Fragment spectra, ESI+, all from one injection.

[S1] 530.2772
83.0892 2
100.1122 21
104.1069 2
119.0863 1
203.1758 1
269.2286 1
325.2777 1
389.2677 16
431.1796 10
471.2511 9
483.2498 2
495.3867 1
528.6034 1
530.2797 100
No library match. No formula scored well. By mass alone: 119.0863 C9H11+, 104.1069 C5H14NO+, 100.1122 C6H14N+. It comes off at 86 s.

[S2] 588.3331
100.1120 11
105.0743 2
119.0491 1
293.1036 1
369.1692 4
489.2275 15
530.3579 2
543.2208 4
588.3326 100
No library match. Tentative formulas, best first: C37H50NOS2+ (score 0.14, explains 88%). By mass alone: 100.1120 C6H14N+. It comes off at 87 s.

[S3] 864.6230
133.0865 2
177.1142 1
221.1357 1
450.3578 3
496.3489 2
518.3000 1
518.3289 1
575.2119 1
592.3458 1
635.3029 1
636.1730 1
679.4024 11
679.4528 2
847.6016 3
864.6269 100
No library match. No formula scored well. Losses from the precursor: NH3 to 847.6016. By mass alone: 133.0865 C6H13O3+. Often a marker: 133.0865 (polyethylene glycol unit); isomers are possible. It comes off at 87 s.

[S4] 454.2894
155.0140 3
282.2792 6 C18H36NO+
313.2740 70 C19H37O3+
393.2375 7
436.2837 23 C21H43NO6P+ (loss of H2O)
454.2957 100 C21H45NO7P+ (precursor)
A weak lead: LPE 16:0, C21H44NO7P, [M+H]+. Estimated probability 0.60. It comes off at 99 s.

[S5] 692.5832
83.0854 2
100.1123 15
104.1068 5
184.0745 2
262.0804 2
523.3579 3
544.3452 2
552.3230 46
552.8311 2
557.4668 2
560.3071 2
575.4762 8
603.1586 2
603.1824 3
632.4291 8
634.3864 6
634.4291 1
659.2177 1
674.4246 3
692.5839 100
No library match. No formula scored well. By mass alone: 104.1068 C5H14NO+, 100.1123 C6H14N+. It comes off at 107 s.

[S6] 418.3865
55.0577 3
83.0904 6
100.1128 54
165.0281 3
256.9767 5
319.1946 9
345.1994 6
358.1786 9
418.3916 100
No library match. Tentative formulas, best first: C24H52NO4+ (score 0.11, explains 29%). By mass alone: 100.1128 C6H14N+. It comes off at 109 s.

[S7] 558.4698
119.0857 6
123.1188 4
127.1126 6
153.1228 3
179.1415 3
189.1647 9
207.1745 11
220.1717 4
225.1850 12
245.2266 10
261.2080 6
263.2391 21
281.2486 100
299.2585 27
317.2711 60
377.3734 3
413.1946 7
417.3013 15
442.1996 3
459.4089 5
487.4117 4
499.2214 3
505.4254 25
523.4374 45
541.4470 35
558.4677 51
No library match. Tentative formulas, best first: C32H64NO6+ (score 0.37, explains 69%). Losses from the precursor: NH3 to 541.4470. By mass alone: 127.1126 C8H15O+, 119.0857 C9H11+. It comes off at 109 s.

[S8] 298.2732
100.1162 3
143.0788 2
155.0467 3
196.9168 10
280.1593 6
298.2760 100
Composition C18H36NO2+; not identified further. It comes off at 111 s.

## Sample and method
Run type: pooled QC
Method: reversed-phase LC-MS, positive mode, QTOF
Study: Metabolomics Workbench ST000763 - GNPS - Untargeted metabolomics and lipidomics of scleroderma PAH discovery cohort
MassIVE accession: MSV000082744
